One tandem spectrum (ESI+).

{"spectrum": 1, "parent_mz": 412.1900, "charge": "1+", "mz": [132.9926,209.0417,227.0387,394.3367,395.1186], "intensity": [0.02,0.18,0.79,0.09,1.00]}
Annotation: Ion formula C21H31ClNO5+; adduct and structure open. This scan alone may not settle the call. Some main peaks are unassigned, so the spectrum may be mixed. Retention time: 543 s.

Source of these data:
Species: Homo sapiens
Mass spectrometer: LTQ Orbitrap Velos
Preparation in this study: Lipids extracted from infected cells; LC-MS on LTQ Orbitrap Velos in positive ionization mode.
Run details: method: lipidomics, positive ionization, LTQ Orbitrap Velos; strain: 2B4; treatment: icSARS-CoV delta ORF6 mutant infection; material: cells; time: 72 h post-infection; dose: MOI 5
Title: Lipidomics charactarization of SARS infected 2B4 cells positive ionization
